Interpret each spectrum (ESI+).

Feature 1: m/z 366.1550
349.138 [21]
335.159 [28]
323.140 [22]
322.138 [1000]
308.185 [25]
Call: Candidate ion formulas, none certain: C18H24NO7+ (score 0.29, explains 50%). Eluted at 224 s.

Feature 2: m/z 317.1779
317.177 [1000] "C16H29O4S+ precursor"
229.088 [32] "C11H17O3S+ loss of C5H12O"
181.085 [39] "C10H13O3+"
173.132 [45] "C13H17+"
163.075 [31] "C10H11O2+"
123.116 [46] "C9H15+"
121.064 [23] "C8H9O+"
95.085 [28] "C7H11+"
93.069 [21] "C7H9+"
81.069 [21] "C6H9+"
Call: Best ion formula, uncertain: C16H29O4S+. This ion alone may not settle the call. Eluted at 227 s.

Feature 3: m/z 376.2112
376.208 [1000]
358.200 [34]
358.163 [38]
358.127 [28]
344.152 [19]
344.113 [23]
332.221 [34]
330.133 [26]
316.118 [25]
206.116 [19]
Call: Reads as metal adduct ion. Eluted at 261 s.

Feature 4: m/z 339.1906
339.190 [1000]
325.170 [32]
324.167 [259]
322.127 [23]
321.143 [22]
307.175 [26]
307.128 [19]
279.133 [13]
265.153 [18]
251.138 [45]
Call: Candidate ion formulas, none certain: C17H27N2O5+ (score 0.82, explains 50%). Top candidate: [M+H]+ of C17H26N2O5. Under C17H27N2O5+: fragment formulas: 279.133 C14H19N2O4+, 265.153 C14H21N2O3+, 251.138 C13H19N2O3+. Eluted at 211 s.

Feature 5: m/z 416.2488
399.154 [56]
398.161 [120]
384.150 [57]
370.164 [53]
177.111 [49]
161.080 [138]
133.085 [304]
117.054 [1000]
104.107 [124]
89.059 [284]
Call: Candidate ion formulas, none certain: C17H38NO10+ (score 0.65, explains 73%). Under C17H38NO10+: main product ions: 177.111 C8H17O4+, 161.080 C7H13O4+, 133.085 C6H13O3+, 117.054 C5H9O3+, 89.059 C4H9O2+. Eluted at 236 s.

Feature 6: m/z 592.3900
178.114 [50]
177.112 [233] "C8H17O4+"
134.089 [107]
133.085 [1000] "C6H13O3+"
131.070 [59] "C6H11O3+"
130.086 [35]
107.070 [55] "C4H11O3+"
90.063 [72]
89.059 [955] "C4H9O2+"
87.044 [96] "C4H7O2+"
Call: Likely formula C26H54O13 ([M+NH4]+, ion C26H58NO13+). Likely class: Organooxygen compounds. Eluted at 241 s.
Ranked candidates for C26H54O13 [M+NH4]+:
  CCOCCOCCOCCOCCOCCOCCOCCOCCOCCOCCOCCOCCO (0.43)
  OCCOCCOCCOCCOCCOCCCCOCCOCCOCCOCCOCCOCCO (0.05)
  other (0.52)

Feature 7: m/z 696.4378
302.197 [22]
177.112 [166] "C8H17O4+ (piece *CCOCCOCCOCCO)"
175.096 [37]
133.085 [941] "C6H13O3+ (piece *CCOCCOCCO)"
131.070 [74] "C6H11O3+"
130.086 [24]
117.090 [25]
107.070 [76] "C4H11O3+ (piece *OCCOCCO)"
89.059 [1000] "C4H9O2+ (piece *CCOCCO)"
87.044 [168] "C4H7O2+"
Call: [M+NH4]+ of C30H62O16, probably HO-PEG15-OH, OCCOCCOCCOCCOCCOCCOCCOCCOCCOCCOCCOCCOCCOCCOCCO. Likely class: Organooxygen compounds. Eluted at 265 s.
Ranked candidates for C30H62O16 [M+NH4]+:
  HO-PEG15-OH, OCCOCCOCCOCCOCCOCCOCCOCCOCCOCCOCCOCCOCCOCCOCCO (0.89)
  other (0.11)

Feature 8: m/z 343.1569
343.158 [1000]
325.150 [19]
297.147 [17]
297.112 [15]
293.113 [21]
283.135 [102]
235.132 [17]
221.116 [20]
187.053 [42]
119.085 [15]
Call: Candidate ion formulas, none certain: C17H27O5S+ (score 0.37, explains 51%). Mass differences fit C2H4O2 to 283.135. Low-mass fragments fit 119.085 C9H11+. Eluted at 229 s.

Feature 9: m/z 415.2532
397.174 [149]
397.127 [117]
383.122 [77]
369.137 [99]
355.122 [82]
341.142 [79]
272.056 [138]
177.111 [114] "C8H17O4+"
133.085 [799] "C6H13O3+"
89.059 [1000] "C4H9O2+"
Call: Tentatively Nonaethylene glycol, OCCOCCOCCOCCOCCOCCOCCOCCOCCO (C18H38O10, [M+H]+). Likely class: Organooxygen compounds. Eluted at 210 s.
Ranked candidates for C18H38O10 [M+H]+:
  Nonaethylene glycol, OCCOCCOCCOCCOCCOCCOCCOCCOCCO (0.58)
  other (0.42)

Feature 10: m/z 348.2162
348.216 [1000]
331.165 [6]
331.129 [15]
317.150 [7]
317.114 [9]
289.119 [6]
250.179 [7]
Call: Composition C20H30NO4+; not identified further. This scan alone may not settle the call. Eluted at 211 s.

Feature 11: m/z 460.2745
460.268 [201] "C19H42NO11+ precursor"
442.151 [34]
177.112 [60] "C8H17O4+ (piece *CCOCCOCCOCCO)"
161.080 [118] "C7H13O4+"
133.085 [315] "C6H13O3+ (piece *CCOCCOCCO)"
131.071 [29]
117.054 [1000] "C5H9O3+"
89.059 [282] "C4H9O2+ (piece *CCOCCO)"
87.044 [51] "C4H7O2+"
59.049 [31]
Call: [M+NH4]+ of C19H38O11, probably COC(=O)COCCOCCOCCOCCOCCOCCOCCOCCO. Likely class: Carboxylic acids and derivatives. Eluted at 248 s.
Ranked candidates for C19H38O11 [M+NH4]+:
  COC(=O)COCCOCCOCCOCCOCCOCCOCCOCCO (0.74)
  O=C(O)CCOCCOCCOCCOCCOCCOCCOCCOCCO (0.05)
  other (0.21)

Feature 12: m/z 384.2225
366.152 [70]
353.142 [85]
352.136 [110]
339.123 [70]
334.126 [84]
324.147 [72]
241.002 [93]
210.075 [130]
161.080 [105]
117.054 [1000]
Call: Low-mass fragments fit 161.080 C7H13O4+, 117.054 C5H9O3+. Eluted at 256 s.

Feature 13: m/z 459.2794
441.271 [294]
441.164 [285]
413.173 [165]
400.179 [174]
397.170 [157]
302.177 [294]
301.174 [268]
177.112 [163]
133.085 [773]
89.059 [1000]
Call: Tentatively decaethylene glycol, OCCOCCOCCOCCOCCOCCOCCOCCOCCOCCO (C20H42O11, [M+H]+). Eluted at 222 s.

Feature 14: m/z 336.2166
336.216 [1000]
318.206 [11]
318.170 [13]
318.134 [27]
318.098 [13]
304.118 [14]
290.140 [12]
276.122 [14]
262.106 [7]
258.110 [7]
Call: Reads as calcium adduct ion (CaC13H34N3O4+). Eluted at 237 s.

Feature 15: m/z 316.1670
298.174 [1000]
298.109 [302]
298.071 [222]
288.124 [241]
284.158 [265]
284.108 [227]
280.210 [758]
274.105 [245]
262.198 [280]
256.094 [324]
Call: No confident match or formula. Eluted at 219 s.

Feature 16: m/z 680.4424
655.721 [59]
502.978 [62]
348.208 [77]
249.114 [62]
177.112 [183]
133.085 [968] "C6H13O3+"
131.921 [73]
117.090 [61] "C6H13O2+"
89.059 [1000] "C4H9O2+"
87.044 [110] "C4H7O2+"
Call: [M+NH4]+ of C30H62O15; a weak lead is OCCOCCOCCOCCOCCOCCOCCCCOCCOCCOCCOCCOCCOCCOCCO or something close to it. Likely class: Organooxygen compounds. Eluted at 259 s.
Ranked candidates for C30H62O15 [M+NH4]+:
  CCOCCOCCOCCOCCOCCOCCOCCOCCOCCOCCOCCOCCOCCOCCO (0.30)
  OCCOCCOCCOCCOCCOCCOCCCCOCCOCCOCCOCCOCCOCCOCCO (0.17)
  other (0.53)

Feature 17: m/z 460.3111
415.252 [63] "C18H39O10+ loss of C2H7N"
178.115 [42]
177.111 [254] "C8H17O4+"
134.089 [95]
133.085 [1000] "C6H13O3+"
131.070 [29]
107.070 [56] "C4H11O3+"
90.062 [46]
89.059 [752] "C4H9O2+"
87.043 [44] "C4H7O2+"
Call: Tentatively PEG-10EO, CCOCCOCCOCCOCCOCCOCCOCCOCCOCCO (C20H42O10, [M+NH4]+). Likely class: Organooxygen compounds. Eluted at 208 s.
Ranked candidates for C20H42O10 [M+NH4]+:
  PEG-10EO, CCOCCOCCOCCOCCOCCOCCOCCOCCOCCO (0.54)
  other (0.46)

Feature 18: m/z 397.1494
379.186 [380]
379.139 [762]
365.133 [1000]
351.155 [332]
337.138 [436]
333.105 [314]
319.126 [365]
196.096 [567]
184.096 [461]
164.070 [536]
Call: Reads as calcium adduct ion (CaC14H28N3O6Na+). Eluted at 245 s.

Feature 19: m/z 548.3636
530.214 [129]
530.164 [72]
292.135 [65]
240.098 [110] "C12H16O5+•"
177.111 [205] "C8H17O4+"
133.085 [1000] "C6H13O3+"
107.069 [81] "C4H11O3+"
101.070 [96]
89.059 [829] "C4H9O2+"
84.044 [65]
Call: Likely formula C24H50O12 ([M+NH4]+, ion C24H54NO12+). Likely class: Organooxygen compounds. Eluted at 232 s.
Ranked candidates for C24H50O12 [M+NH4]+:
  CCOCCOCCOCCOCCOCCOCCOCCOCCOCCOCCOCCO (in silico) (0.13)
  other (0.87)

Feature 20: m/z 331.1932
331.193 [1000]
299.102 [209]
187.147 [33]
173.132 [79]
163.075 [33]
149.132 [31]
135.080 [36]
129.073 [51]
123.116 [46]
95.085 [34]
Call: Low-mass fragments fit 173.132 C13H17+, 149.132 C11H17+, 123.116 C9H15+, 95.085 C7H11+. Eluted at 254 s.

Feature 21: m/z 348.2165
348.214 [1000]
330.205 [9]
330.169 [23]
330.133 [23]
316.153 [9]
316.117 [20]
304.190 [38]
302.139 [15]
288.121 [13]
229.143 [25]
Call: Composition C20H30NO4+; not identified further. This scan alone may not settle the call. Eluted at 246 s.

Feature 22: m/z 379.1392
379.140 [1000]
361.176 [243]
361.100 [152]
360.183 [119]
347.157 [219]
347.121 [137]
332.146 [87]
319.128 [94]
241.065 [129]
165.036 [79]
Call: Best ion formula, uncertain: C19H23O8+. This scan alone may not settle the call. Eluted at 224 s.

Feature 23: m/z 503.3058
485.190 [124]
485.145 [123]
471.179 [124]
467.181 [87]
459.163 [92]
177.112 [159] "C8H17O4+ (piece *CCOCCOCCOCCO)"
133.085 [840] "C6H13O3+ (piece *CCOCCOCCO)"
107.070 [84] "C4H11O3+ (piece *OCCOCCO)"
89.059 [1000] "C4H9O2+ (piece *CCOCCO)"
87.044 [88] "C4H7O2+"
Call: [M+H]+ of C22H46O12, probably undecaethylene glycol, OCCOCCOCCOCCOCCOCCOCCOCCOCCOCCOCCO. Likely class: Organooxygen compounds. Eluted at 233 s.
Ranked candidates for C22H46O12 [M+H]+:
  undecaethylene glycol, OCCOCCOCCOCCOCCOCCOCCOCCOCCOCCOCCO (0.83)
  other (0.17)

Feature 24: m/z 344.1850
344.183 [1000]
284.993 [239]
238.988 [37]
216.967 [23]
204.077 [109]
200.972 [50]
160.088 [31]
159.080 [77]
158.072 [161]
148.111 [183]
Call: Low-mass fragments fit 148.111 C10H14N+. Eluted at 218 s.

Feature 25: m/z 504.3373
486.183 [280]
472.173 [115]
468.174 [84]
458.185 [74]
444.175 [75]
365.137 [56]
177.112 [249] "C8H17O4+"
133.086 [1000] "C6H13O3+"
89.059 [858] "C4H9O2+"
86.096 [57]
Call: Tentatively CCOCCOCCOCCOCCOCCOCCOCCOCCOCCOCCO (C22H46O11, [M+NH4]+). Likely class: Organooxygen compounds. Eluted at 222 s.
Ranked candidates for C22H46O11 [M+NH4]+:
  CCOCCOCCOCCOCCOCCOCCOCCOCCOCCOCCO (0.57)
  OCCOCCOCCOCCOCCCCOCCOCCOCCOCCOCCO (0.03)
  other (0.40)

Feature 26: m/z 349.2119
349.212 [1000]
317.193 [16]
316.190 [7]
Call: Composition C19H29N2O4+; not identified further. This scan alone may not settle the call. Eluted at 251 s.

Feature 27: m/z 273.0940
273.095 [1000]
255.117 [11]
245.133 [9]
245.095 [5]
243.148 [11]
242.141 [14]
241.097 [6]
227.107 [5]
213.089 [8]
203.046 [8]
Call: Best ion formula, uncertain: C10H18NaO7+. This ion alone may not settle the call. Eluted at 217 s.

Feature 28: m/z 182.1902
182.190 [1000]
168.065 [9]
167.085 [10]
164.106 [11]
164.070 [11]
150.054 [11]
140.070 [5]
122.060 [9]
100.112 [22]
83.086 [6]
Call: Best ion formula, uncertain: C12H24N+. Eluted at 243 s.

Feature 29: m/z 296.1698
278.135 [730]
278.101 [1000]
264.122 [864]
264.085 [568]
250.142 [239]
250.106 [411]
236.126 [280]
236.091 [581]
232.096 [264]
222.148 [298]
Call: No confident match or formula. Eluted at 216 s.

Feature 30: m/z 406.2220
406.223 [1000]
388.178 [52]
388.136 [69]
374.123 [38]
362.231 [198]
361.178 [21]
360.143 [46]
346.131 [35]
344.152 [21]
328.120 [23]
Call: Reads as calcium adduct ion (CaC16H36N3O6+). Eluted at 225 s.

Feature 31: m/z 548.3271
395.157 [41]
351.890 [41]
264.028 [48]
194.822 [63]
177.111 [89] "C8H17O4+ (piece *CCOCCOCCOCCO)"
161.080 [117] "C7H13O4+"
133.085 [351] "C6H13O3+ (piece *CCOCCOCCO)"
117.054 [1000] "C5H9O3+"
89.059 [307] "C4H9O2+ (piece *CCOCCO)"
87.043 [129] "C4H7O2+"
Call: [M+NH4]+ of C23H46O13, probably COC(=O)COCCOCCOCCOCCOCCOCCOCCOCCOCCOCCO. Likely class: Carboxylic acids and derivatives. Eluted at 269 s.
Ranked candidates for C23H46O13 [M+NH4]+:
  COC(=O)COCCOCCOCCOCCOCCOCCOCCOCCOCCOCCO (0.73)
  O=C(O)CCOCCOCCOCCOCCOCCOCCOCCOCCOCCOCCO (0.04)
  other (0.23)

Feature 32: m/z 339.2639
339.263 [425] "C19H35N2O3+ precursor"
279.133 [50]
271.201 [223] "C14H27N2O3+ loss of C5H8"
199.180 [94] "C11H23N2O+"
141.090 [1000] "C8H13O2+"
131.117 [281] "C6H15N2O+"
114.091 [103] "C6H12NO+"
109.064 [157] "C7H9O+"
99.080 [60] "C6H11O+"
81.069 [82] "C6H9+"
Call: Likely formula C19H34N2O3 ([M+H]+, ion C19H35N2O3+). Eluted at 264 s.

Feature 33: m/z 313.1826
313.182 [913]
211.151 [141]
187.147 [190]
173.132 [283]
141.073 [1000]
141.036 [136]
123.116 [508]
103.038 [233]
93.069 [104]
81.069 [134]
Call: Candidate ion formulas, none certain: C17H29O3S+ (score 0.90, explains 94%). Under C17H29O3S+: fragment formulas: 211.151 C13H23S+, 187.147 C14H19+, 173.132 C13H17+, 141.073 C8H13S+, 141.036 C7H9OS+, 123.116 C9H15+, 103.038 C4H7O3+, 93.069 C7H9+, 81.069 C6H9+. Eluted at 254 s.

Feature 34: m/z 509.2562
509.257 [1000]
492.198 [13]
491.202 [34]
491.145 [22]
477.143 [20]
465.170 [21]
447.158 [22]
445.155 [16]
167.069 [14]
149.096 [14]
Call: Composition C21H42NaO12+; not identified further. This ion alone may not settle the call. Eluted at 260 s.

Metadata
Source given for the study: environmental samples
Instrument: LTQ Orbitrap Elite
Material: seawater or river water, PPL solid-phase extract
Study: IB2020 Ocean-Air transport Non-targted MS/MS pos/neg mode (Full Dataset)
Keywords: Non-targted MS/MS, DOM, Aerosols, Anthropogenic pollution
